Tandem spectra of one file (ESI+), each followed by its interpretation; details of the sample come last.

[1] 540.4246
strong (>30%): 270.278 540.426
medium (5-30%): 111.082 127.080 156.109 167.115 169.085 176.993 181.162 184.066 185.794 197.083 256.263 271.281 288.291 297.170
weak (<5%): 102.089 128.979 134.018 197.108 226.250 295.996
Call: Tentative composition C31H58NO6+. A better scan would help confirm this. (p = 0.77). Elutes at 478 s.
Assigned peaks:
169.085 C9H13O3+
197.083 C13H11NO+•
256.263 C16H34NO+
270.278 C17H36NO+
288.291 C17H38NO2+
297.170 C16H25O5+
540.426 C31H58NO6+ precursor

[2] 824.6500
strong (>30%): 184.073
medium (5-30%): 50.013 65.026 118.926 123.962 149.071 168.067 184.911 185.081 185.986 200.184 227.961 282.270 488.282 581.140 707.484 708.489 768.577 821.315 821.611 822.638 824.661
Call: Likely formula C48H90NO7P ([M+H]+, ion C48H91NO7P+). Likely class: Glycerophospholipids. (p = 0.74). Elutes at 484 s.
Assigned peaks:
185.081 C9H13O4+
824.661 C48H91NO7P+ precursor

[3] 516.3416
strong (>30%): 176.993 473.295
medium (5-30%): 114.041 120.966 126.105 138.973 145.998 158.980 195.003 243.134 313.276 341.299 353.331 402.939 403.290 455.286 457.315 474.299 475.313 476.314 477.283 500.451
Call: Tentative composition C25H52NNaO6P+. Elutes at 496 s.

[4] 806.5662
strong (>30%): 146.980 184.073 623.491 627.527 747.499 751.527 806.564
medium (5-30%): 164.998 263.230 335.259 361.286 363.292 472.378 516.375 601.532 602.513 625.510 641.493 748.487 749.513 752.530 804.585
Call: Tentatively the lipid PC 38:6 (C46H80NO8P, [M+H]+). (p = 0.57). Elutes at 498 s.
Assigned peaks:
335.259 C21H35O3+
472.378 C30H50NO3+
516.375 C32H53O3P+•
602.513 C38H68NO4+
747.499 C43H72O8P+ loss of C3H9N
748.487 C42H71NO8P+ loss of C4H10
749.513 C43H74O8P+ loss of C3H7N
751.527 C43H76O8P+ loss of C3H5N
752.530 C43H77O8P+•
806.564 C46H81NO8P+ precursor

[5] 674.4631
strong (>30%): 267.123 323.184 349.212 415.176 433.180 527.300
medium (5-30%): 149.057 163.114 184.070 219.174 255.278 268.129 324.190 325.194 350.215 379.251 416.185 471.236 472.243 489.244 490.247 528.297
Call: Tentative composition C39H64NO8+. (p = 0.78). Elutes at 506 s.
Assigned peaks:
219.174 C15H23O+
267.123 C14H19O5+
323.184 C18H27O5+
325.194 C25H25+
379.251 C25H33NO2+•
416.185 C23H28O7+•
472.243 C27H36O7+•
490.247 C26H36NO8+

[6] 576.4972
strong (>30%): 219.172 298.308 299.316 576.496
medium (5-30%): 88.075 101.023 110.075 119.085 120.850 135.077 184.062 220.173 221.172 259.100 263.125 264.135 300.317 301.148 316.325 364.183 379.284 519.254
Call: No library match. No confident formula. Low-mass fragments fit 119.085 C9H11+, 101.023 C4H5O3+, 88.075 C4H10NO+. Elutes at 512 s.

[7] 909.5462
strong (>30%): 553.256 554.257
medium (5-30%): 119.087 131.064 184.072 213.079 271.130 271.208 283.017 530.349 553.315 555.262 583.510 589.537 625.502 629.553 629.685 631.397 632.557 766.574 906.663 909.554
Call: Tentative composition C47H83NaO13P+. (p = 0.57). Elutes at 513 s.
Assigned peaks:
119.087 C9H11+
283.017 C6H13NaO9P+
629.553 C41H73O4+
909.554 C47H83NaO13P+ precursor

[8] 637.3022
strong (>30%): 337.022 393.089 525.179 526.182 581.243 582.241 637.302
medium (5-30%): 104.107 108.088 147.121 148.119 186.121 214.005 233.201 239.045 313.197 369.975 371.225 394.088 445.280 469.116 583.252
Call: Tentative composition C23H46N6NaO13+. (p = 0.66). Elutes at 515 s.
Chance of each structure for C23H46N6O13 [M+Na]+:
Neomycin, NCC1OC(OC2C(CO)OC(OC3C(O)C(N)CC(N)C3OC3OC(CN)C(O)C(O)C3N)C2O)C(N)C(O)C1O (0.24)
none of these (0.76)
Assigned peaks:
104.107 C5H14NO+
186.121 C6H17N3NaO2+
233.201 C15H25N2+
239.045 C13H7N2O3+
469.116 C11H22N6NaO13+
525.179 C15H30N6NaO13+
581.243 C19H38N6NaO13+ loss of C4H8
583.252 C19H40N6NaO13+ loss of C4H6
637.302 C23H46N6NaO13+ precursor

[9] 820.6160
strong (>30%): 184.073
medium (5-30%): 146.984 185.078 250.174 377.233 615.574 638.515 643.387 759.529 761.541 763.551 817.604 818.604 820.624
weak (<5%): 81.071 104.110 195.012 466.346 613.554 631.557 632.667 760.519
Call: Likely the lipid PC O-40:6 (C48H86NO7P, [M+H]+). (p = 0.74). Elutes at 536 s.
Assigned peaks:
81.071 C6H9+
146.984 C4H4O4P+
466.346 C27H49NO3P+
613.554 C41H73O3+
820.624 C48H87NO7P+ precursor

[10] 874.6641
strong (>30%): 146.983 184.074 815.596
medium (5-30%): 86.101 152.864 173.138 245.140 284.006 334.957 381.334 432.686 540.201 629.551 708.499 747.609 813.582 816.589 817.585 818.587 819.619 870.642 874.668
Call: Tentative composition C52H93NO7P+. A better scan would help confirm this. Elutes at 542 s.

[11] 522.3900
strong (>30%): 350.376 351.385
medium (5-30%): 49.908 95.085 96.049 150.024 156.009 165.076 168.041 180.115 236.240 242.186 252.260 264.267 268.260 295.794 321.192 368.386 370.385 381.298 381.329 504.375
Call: Tentatively the lipid LPE O-22:1 (C27H56NO6P, [M+H]+). (p = 0.57). Elutes at 550 s.
Assigned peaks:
95.085 C7H11+
168.041 C4H11NO4P+
264.267 C18H34N+
350.376 C24H48N+
368.386 C24H50NO+

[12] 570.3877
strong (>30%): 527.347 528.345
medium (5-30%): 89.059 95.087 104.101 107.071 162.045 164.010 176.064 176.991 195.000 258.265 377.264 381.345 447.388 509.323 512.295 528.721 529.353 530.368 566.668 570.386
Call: Tentative composition C29H58NNaO6P+. Another ion of the same compound would help confirm this. (p = 0.76). Elutes at 552 s.
Assigned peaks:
176.991 C3H7NaO5P+
527.347 C27H53NaO6P+ loss of C2H5N
528.345 C26H52NNaO6P+ loss of C3H6
570.386 C29H58NNaO6P+ precursor

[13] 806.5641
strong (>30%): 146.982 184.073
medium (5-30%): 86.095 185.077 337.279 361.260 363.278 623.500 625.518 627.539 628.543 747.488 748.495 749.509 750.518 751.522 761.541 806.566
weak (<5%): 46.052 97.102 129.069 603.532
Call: Likely formula C46H80NO8P ([M+H]+, ion C46H81NO8P+). Likely class: Glycerophospholipids. (p = 0.86). Elutes at 564 s.
Assigned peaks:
86.095 C5H12N+
97.102 C7H13+
129.069 C10H9+
603.532 C39H71O4+
748.495 C42H71NO8P+ loss of C4H10
749.509 C43H74O8P+ loss of C3H7N
751.522 C43H76O8P+ loss of C3H5N
806.566 C46H81NO8P+ precursor

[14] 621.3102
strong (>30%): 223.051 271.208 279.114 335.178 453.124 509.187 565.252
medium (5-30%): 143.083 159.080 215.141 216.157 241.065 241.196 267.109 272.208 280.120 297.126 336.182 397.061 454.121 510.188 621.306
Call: [M+H]+ of C33H50O7P2; a weak lead is CC(C)(C)c1ccc(OP2OCC3(CO2)COP(=O)(Oc2ccc(C(C)(C)C)cc2C(C)(C)C)OC3)c(C(C)(C)C)c1 or something close to it. (p = 0.50). Elutes at 580 s.
Chance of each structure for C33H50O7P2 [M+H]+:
CC(C)(C)c1ccc(OP2OCC3(CO2)COP(=O)(Oc2ccc(C(C)(C)C)cc2C(C)(C)C)OC3)c(C(C)(C)C)c1 (0.13)
none of these (0.87)
Assigned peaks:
159.080 C11H11O+
223.051 C11H12O3P+
241.196 C18H25+
279.114 C15H20O3P+
397.061 C17H19O7P2+
453.124 C21H27O7P2+
509.187 C25H35O7P2+
621.306 C33H51O7P2+ precursor

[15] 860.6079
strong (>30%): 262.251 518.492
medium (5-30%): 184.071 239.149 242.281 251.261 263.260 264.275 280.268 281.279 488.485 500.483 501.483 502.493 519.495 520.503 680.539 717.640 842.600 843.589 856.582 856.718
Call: Tentatively the lipid Hex2Cer 34:2;O2 (C46H85NO13, [M+H]+). A better scan would help confirm this. (p = 0.63). Elutes at 581 s.
Assigned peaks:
239.149 C10H23O6+
262.251 C18H32N+
488.485 C33H62NO+
500.483 C34H62NO+
518.492 C34H64NO2+
842.600 C46H84NO12+ loss of H2O

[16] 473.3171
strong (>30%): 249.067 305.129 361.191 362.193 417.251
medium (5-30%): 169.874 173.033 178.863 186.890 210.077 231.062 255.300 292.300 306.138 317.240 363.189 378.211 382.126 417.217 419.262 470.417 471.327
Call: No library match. Tentative formulas, best first: C31H41N2O2+ (48% of fragment height). Elutes at 582 s.

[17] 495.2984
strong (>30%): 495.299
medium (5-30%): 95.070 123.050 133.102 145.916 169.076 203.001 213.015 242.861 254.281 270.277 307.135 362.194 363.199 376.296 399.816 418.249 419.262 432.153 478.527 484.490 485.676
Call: Ion formula C29H45NaO3P+; adduct and structure open. Another ion of the same compound would help confirm this. Elutes at 583 s.

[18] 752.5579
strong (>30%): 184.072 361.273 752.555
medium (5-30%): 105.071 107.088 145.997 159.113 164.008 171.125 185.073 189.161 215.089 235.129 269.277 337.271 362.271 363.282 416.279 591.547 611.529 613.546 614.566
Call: Tentative composition C43H79NO7P+. Likely class: Glycerophospholipids. (p = 0.78). Elutes at 586 s.
Assigned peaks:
361.273 C23H37O3+
362.271 C22H36NO3+
752.555 C43H79NO7P+ precursor

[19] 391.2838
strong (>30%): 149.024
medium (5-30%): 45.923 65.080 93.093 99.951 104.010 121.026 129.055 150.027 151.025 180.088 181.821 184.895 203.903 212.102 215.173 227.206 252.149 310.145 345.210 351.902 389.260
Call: Likely formula C24H38O4 ([M+H]+, ion C24H39O4+). Much of the strong signal is not assigned to this ion. Elutes at 586 s.

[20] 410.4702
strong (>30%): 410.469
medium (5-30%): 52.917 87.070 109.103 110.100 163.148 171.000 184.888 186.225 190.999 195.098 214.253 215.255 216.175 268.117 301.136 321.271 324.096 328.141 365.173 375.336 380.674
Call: Tentative composition C28H60N+. A better scan would help confirm this. Elutes at 587 s.

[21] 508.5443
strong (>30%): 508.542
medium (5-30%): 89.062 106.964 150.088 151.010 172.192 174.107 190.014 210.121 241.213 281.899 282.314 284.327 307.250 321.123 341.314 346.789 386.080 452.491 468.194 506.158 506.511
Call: Tentative composition C34H70NO+. Much of the strong signal is not assigned to this ion. Elutes at 589 s.

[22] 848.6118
strong (>30%): 184.075 250.254 506.491 507.496
medium (5-30%): 85.968 146.980 186.079 236.236 251.255 252.267 264.269 268.262 488.485 489.485 489.561 508.249 508.499 663.529 790.563 830.598 831.615 844.622
Call: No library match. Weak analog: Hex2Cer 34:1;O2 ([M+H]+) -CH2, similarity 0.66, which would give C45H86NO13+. No confident formula. Precursor loses H2O to 830.598. Elutes at 598 s.

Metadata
Sample origin: Homo sapiens
Instrument: maXis
Method: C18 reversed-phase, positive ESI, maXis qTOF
Material: sputum
Dataset: Cross Sectional CF Sputum Samples
